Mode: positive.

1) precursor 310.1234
293.2104 (11), 275.2003 (9), 166.9565 (100, C3H4O4PS+ (loss of C9H21N)), 118.0322 (45, C4H8NOS+ (loss of C8H17O3P)), 116.0166 (39, C4H6NOS+ (loss of C8H19O3P)), 107.0857 (7, C8H11+), 100.0217 (54, C4H6NS+), 99.0806 (7, C6H11O+), 71.0859 (6, C5H11+), 71.0131 (13)
Call: C12H25NO4PS+; most likely C12H24NO4PS as [M+H]+. No structure assigned. A better scan would help confirm this. tR 3.2 min.

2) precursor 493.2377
493.2402 (100, C24H38NaO9+ (precursor)), 305.1359 (24, C15H22NaO5+ (loss of C9H16O4)), 250.1138 (9), 249.1100 (71, C12H18NaO4+), 189.1121 (7, C9H17O4+), 175.1120 (10, C12H15O+), 149.0600 (25, C9H9O2+), 125.0964 (12, C8H13O+), 107.0857 (7, C8H11+), 95.0857 (7, C7H11+)
Call: Best ion formula, uncertain: C24H38NaO9+. A better scan would help confirm this. tR 3.3 min.

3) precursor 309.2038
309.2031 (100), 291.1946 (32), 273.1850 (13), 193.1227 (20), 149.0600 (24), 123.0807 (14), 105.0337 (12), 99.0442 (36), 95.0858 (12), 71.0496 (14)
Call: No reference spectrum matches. Formula candidates: C16H30NaO4+ 0.13. Losses from the precursor: H2O to 291.1946. Small ions: 95.0858 C7H11+, 71.0496 C4H7O+. tR 3.3 min.

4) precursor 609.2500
609.2487 (95, C28H42NaO13+ (precursor)), 549.2314 (57, C26H38NaO11+ (loss of C2H4O2)), 489.2109 (41), 227.1454 (69), 169.1015 (45, C13H13+), 143.0858 (100, C11H11+), 129.0702 (34, C10H9+), 105.0701 (42, C8H9+), 99.0807 (33, C6H11O+), 95.0492 (31, C6H7O+)
Call: C28H42NaO13+; most likely C28H42O13 as [M+Na]+. No structure assigned. tR 3.3 min.

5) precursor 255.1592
255.1592 (10, C14H23O4+ (precursor)), 196.1415 (12), 195.1382 (100, C12H19O2+ (loss of C2H4O2)), 151.1484 (10, C11H19+ (loss of C3H4O4)), 149.1329 (10, C11H17+ (loss of C3H6O4)), 149.0600 (9), 139.0755 (13, C8H11O2+ (loss of C6H12O2)), 109.1014 (17, C8H13+ (loss of C6H10O4)), 95.0857 (8, C7H11+ (loss of C7H12O4)), 57.0704 (11, C4H9+ (loss of C10H14O4))
Call: C14H23O4+; most likely C14H22O4 as [M+H]+. No structure assigned. tR 3.3 min.

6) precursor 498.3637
255.2112 (13, C19H27+), 175.1336 (14, C9H19O3+), 117.0912 (36, C6H13O2+), 115.0756 (83, C6H11O2+), 107.0857 (10, C8H11+), 99.0443 (11, C5H7O2+), 97.0650 (18, C6H9O+), 95.0858 (13, C7H11+), 59.0497 (100, C3H7O+), 57.0341 (14, C3H5O+)
Call: C24H52NO9+; most likely C24H48O9 as [M+NH4]+. No structure assigned. tR 3.2 min.

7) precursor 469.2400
469.2408 (100, C22H38NaO9+ (precursor)), 227.1279 (15, C12H19O4+), 189.1120 (20, C9H17O4+), 133.1013 (18, C10H13+), 125.0962 (32, C8H13O+), 107.0856 (18, C8H11+), 99.0442 (16, C5H7O2+), 97.1014 (24, C7H13+), 89.0599 (18, C4H9O2+), 81.0702 (15, C6H9+)
Call: C22H38NaO9+; most likely C22H38O9 as [M+Na]+. No structure assigned. A better scan would help confirm this. tR 3.2 min.

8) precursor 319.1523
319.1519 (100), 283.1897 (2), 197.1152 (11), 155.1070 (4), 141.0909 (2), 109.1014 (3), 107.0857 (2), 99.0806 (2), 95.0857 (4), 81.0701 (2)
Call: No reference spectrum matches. Formula: undetermined. Small ions: 109.1014 C8H13+, 107.0857 C8H11+, 95.0857 C7H11+, 81.0701 C6H9+. tR 3.3 min.

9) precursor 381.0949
381.0950 (85, C19H18NaO7+ (precursor)), 234.0822 (12), 233.0787 (100, C11H14NaO4+ (loss of C8H4O3)), 149.0599 (22, C9H9O2+), 109.1014 (5, C8H13+), 99.0442 (7, C5H7O2+), 95.0858 (7, C7H11+), 95.0494 (9, C6H7O+), 93.0701 (5, C7H9+), 81.0701 (5, C6H9+)
Call: Best ion formula, uncertain: C19H18NaO7+. A better scan would help confirm this. tR 3.3 min.

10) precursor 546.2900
201.1277 (50, C14H17O+), 125.0964 (74, C8H13O+), 123.0805 (38, C8H11O+), 109.0649 (39, C7H9O+), 99.0442 (77, C5H7O2+), 95.0857 (37, C7H11+), 95.0494 (39, C6H7O+), 83.0494 (61, C5H7O+), 71.0496 (45, C4H7O+), 59.0497 (100, C3H7O+)
Call: Best ion formula, uncertain: C24H45NNaO11+. Another ion of the same compound would help confirm this. tR 3.2 min.

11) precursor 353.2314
353.2305 (100, C20H33O5+ (precursor)), 254.1987 (5), 157.1018 (5, C12H13+ (loss of C8H20O5)), 149.0600 (13, C9H9O2+), 121.1014 (6, C9H13+), 109.1013 (6, C8H13+), 107.0856 (5, C8H11+), 95.0857 (6, C7H11+), 93.0701 (5, C7H9+), 81.0701 (6, C6H9+)
Call: C20H33O5+; most likely C20H32O5 as [M+H]+. No structure assigned. A better scan would help confirm this. tR 3.2 min.
Candidates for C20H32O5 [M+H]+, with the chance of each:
- Thromboxane A2, CCCCCC(O)C=CC1OC2CC(O2)C1CC=CCCCC(=O)O 0.33
- other 0.67

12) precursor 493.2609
395.2951 (67, C27H39O2+ (loss of H2O4S)), 295.1539 (34, C16H23O5+ (loss of C11H18OS)), 235.1332 (54, C14H19O3+), 175.1120 (100, C12H15O+), 157.1015 (64, C12H13+), 145.1014 (29, C11H13+), 133.1013 (69, C10H13+), 131.0856 (38, C10H11+), 105.0701 (30, C8H9+), 81.0702 (32, C6H9+)
Call: Best ion formula, uncertain: C27H41O6S+. Another ion of the same compound would help confirm this. tR 3.2 min.

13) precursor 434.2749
399.2385 (69, C21H35O7+ (loss of H2O + NH3)), 245.1384 (40, C12H21O5+ (loss of C9H19NO3)), 229.1439 (41, C12H21O4+), 227.1282 (100, C12H19O4+), 189.1124 (44, C9H17O4+), 149.0600 (24, C9H9O2+), 125.0964 (47, C8H13O+), 109.1014 (47, C8H13+), 97.1014 (27, C7H13+), 67.0547 (26, C5H7+)
Call: C21H40NO8+; most likely C21H36O8 as [M+NH4]+. No structure assigned. tR 3.3 min.

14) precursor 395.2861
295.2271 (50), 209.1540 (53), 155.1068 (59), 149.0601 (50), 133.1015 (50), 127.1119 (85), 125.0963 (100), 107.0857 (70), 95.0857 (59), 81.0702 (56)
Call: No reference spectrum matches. Formula: undetermined. Small ions: 133.1015 C10H13+, 107.0857 C8H11+, 95.0857 C7H11+, 81.0702 C6H9+. tR 3.3 min.

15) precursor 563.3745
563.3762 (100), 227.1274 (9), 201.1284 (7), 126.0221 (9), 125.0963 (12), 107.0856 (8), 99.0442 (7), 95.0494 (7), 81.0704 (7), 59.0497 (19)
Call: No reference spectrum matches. Formula: undetermined. Small ions: 107.0856 C8H11+, 81.0704 C6H9+, 59.0497 C3H7O+. tR 3.3 min.

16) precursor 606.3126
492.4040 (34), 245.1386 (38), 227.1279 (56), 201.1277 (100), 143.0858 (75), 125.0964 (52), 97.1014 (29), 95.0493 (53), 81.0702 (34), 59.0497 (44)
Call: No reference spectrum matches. Formula candidates: C28H48NO13+ 0.33. Small ions: 143.0858 C11H11+, 97.1014 C7H13+, 81.0702 C6H9+, 59.0497 C3H7O+. tR 3.2 min.

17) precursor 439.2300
439.2299 (100, C21H36NaO8+ (precursor)), 163.0756 (7, C10H11O2+), 149.0601 (15, C9H9O2+), 125.0962 (5, C8H13O+), 109.1014 (6, C8H13+), 107.0856 (8, C8H11+), 99.0442 (6, C5H7O2+), 95.0858 (8, C7H11+), 89.0598 (7, C4H9O2+), 81.0701 (7, C6H9+)
Call: C21H36NaO8+; most likely C21H36O8 as [M+Na]+. No structure assigned. A better scan would help confirm this. tR 3.3 min.

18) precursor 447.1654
413.2546 (5), 245.1385 (6, C12H21O5+), 243.1593 (5), 227.1281 (6, C12H19O4+), 193.0862 (15, C11H13O3+), 150.0633 (9), 149.0600 (100, C9H9O2+), 149.0237 (41, C8H5O3+), 105.0337 (17, C7H5O+), 89.0599 (19, C4H9O2+)
Call: Best ion formula, uncertain: C23H27O9+. tR 3.3 min.

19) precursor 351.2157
351.2149 (100, C20H31O5+ (precursor)), 253.1952 (29, C19H25+ (loss of CH6O5)), 159.1171 (8, C12H15+ (loss of C8H16O5)), 157.1015 (23, C12H13+ (loss of C8H18O5)), 149.0600 (21, C9H9O2+), 147.1168 (7, C11H15+), 133.1013 (9, C10H13+), 121.1013 (10, C9H13+), 109.1014 (12, C8H13+), 105.0337 (7, C7H5O+)
Call: The ion is C20H31O5+. A better scan would help confirm this. tR 3.2 min.

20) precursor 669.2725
669.2730 (53, C30H46NaO15+ (precursor)), 609.2524 (29, C28H42NaO13+ (loss of C2H4O2)), 227.1437 (67, C16H19O+), 169.1014 (100, C13H13+), 143.0858 (31, C11H11+), 141.0701 (39, C11H9+), 129.0700 (24, C10H9+), 95.0493 (51, C6H7O+), 83.0494 (23, C5H7O+), 67.0547 (22, C5H7+)
Call: C30H46NaO15+; most likely C30H46O15 as [M+Na]+. No structure assigned. Another ion of the same compound would help confirm this. tR 3.4 min.

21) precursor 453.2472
453.2466 (100, C24H37O8+ (precursor)), 227.1283 (21, C12H19O4+), 163.1121 (11, C11H15O+), 135.1171 (8, C10H15+), 125.0963 (8, C8H13O+), 107.0858 (6, C8H11+), 97.1015 (7, C7H13+), 95.0858 (6, C7H11+), 93.0701 (5, C7H9+), 81.0702 (5, C6H9+)
Call: Best ion formula, uncertain: C24H37O8+. Another ion of the same compound would help confirm this. tR 3.4 min.

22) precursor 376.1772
193.0498 (56, C10H9O4+ (loss of C10H17NO2)), 183.1019 (39, C10H15O3+ (loss of C10H11NO3)), 165.0913 (13, C10H13O2+), 165.0549 (26, C9H9O3+), 155.1069 (18, C9H15O2+), 150.0634 (11), 149.0600 (100, C9H9O2+), 125.0963 (11, C8H13O+), 105.0337 (18, C7H5O+), 95.0857 (12, C7H11+)
Call: Best ion formula, uncertain: C20H26NO6+. A better scan would help confirm this. tR 3.3 min.

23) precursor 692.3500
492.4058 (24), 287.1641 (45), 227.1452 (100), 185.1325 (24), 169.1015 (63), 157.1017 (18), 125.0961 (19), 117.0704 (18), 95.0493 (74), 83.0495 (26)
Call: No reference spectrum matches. Formula: undetermined. Small ions: 169.1015 C13H13+, 157.1017 C12H13+, 117.0704 C9H9+, 83.0495 C5H7O+. tR 3.4 min.

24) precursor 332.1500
193.0862 (10, C11H13O3+ (loss of C7H9NO2)), 177.0289 (4), 175.0756 (3), 163.0757 (4, C10H11O2+ (loss of C8H11NO3)), 150.0634 (10), 149.0600 (100, C9H9O2+ (loss of C9H13NO3)), 140.0141 (4), 105.0337 (12, C7H5O+), 95.0857 (4), 73.0288 (8, C3H5O2+)
Call: [M+NH4]+ of C18H18O5; best candidate, uncertain: Diethylene glycol dibenzoate, O=C(OCCOCCOC(=O)c1ccccc1)c1ccccc1. Class: Benzene and substituted derivatives. tR 3.2 min.
Candidates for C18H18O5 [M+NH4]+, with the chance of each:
- Diethylene glycol dibenzoate, O=C(OCCOCCOC(=O)c1ccccc1)c1ccccc1 0.66
- other 0.34

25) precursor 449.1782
449.1787 (100, C21H30NaO9+ (precursor)), 333.0948 (15, C15H18NaO7+ (loss of C6H12O2)), 229.0684 (5, C8H14NaO6+), 209.1177 (3, C12H17O3+), 149.0965 (7, C10H13O+), 133.1014 (6, C10H13+), 133.0651 (5, C9H9O+), 131.0858 (6, C10H11+), 125.0962 (3, C8H13O+), 105.0702 (4, C8H9+)
Call: Best ion formula, uncertain: C21H30NaO9+. Another ion of the same compound would help confirm this. tR 3.2 min.

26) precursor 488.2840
453.2487 (23, C24H37O8+ (loss of H2O + NH3)), 283.1540 (12, C15H23O5+), 245.1386 (36, C12H21O5+), 228.1317 (12), 227.1283 (100, C12H19O4+), 189.1124 (18, C9H17O4+), 163.1121 (24, C11H15O+), 135.1170 (15, C10H15+), 125.0963 (19, C8H13O+), 97.1014 (12, C7H13+)
Call: Best ion formula, uncertain: C24H42NO9+. Another ion of the same compound would help confirm this. tR 3.3 min.

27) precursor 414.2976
379.2492 (43), 209.1176 (100, C12H17O3+), 183.1383 (43, C11H19O2+), 133.1015 (17, C10H13+), 125.0964 (35, C8H13O+), 123.1170 (21, C9H15+), 107.0858 (19, C8H11+), 99.0442 (19, C5H7O2+), 97.1014 (25, C7H13+), 81.0702 (26, C6H9+)
Call: Likely Glycoursodeoxycholic acid, CC(CCC(=O)NCC(=O)O)C1CCC2C3C(O)CC4CC(O)CCC4(C)C3CCC12C or a close isomer (C26H43NO5, [M+H-2H2O]+). A better scan would help confirm this. tR 3.4 min.
Candidates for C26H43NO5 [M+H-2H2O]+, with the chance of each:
- Glycoursodeoxycholic acid, CC(CCC(=O)NCC(=O)O)C1CCC2C3C(O)CC4CC(O)CCC4(C)C3CCC12C 0.48
- Glycohyodeoxycholic acid, CC(CCC(=O)NCC(=O)O)C1CCC2C3CC(O)C4CC(O)CCC4(C)C3CCC12C 0.09
- other 0.43

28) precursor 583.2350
583.2361 (70, C26H40NaO13+ (precursor)), 523.2153 (54, C24H36NaO11+ (loss of C2H4O2)), 463.1946 (35), 403.1733 (24, C20H28NaO7+ (loss of C6H12O6)), 201.1277 (54, C14H17O+), 159.1172 (25, C12H15+), 143.0858 (100, C11H11+), 130.0501 (25), 117.0700 (28, C9H9+), 95.0493 (48, C6H7O+)
Call: Best ion formula, uncertain: C26H40NaO13+. tR 3.2 min.

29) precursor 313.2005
277.2162 (67), 189.1125 (64, C9H17O4+ (loss of C8H12O)), 125.0964 (96, C8H13O+ (loss of C9H16O4)), 121.1015 (48, C9H13+ (loss of C8H16O5)), 107.0857 (47, C8H11+), 107.0494 (100, C7H7O+), 97.1014 (65, C7H13+), 95.0857 (52, C7H11+), 83.0859 (41, C6H11+), 81.0702 (56, C6H9+)
Call: Best ion formula, uncertain: C17H29O5+. A better scan would help confirm this. tR 3.4 min.

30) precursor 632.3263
227.1461 (100), 143.0856 (38, C11H11+), 125.0963 (70, C8H13O+), 107.0855 (53, C8H11+), 99.0443 (36, C5H7O2+), 95.0857 (34, C7H11+), 95.0494 (38, C6H7O+), 93.0700 (43, C7H9+), 81.0703 (40, C6H9+), 67.0547 (35, C5H7+)
Call: Best ion formula, uncertain: C30H50NO13+. tR 3.4 min.

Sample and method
Source: Homo sapiens
Mass spectrometer: Q Exactive
Method: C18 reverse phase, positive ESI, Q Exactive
Time: day 1
Material: feces
Extract: ethanol-water (9:1)
Keywords: SEED, untargeted metabolomics, fecal
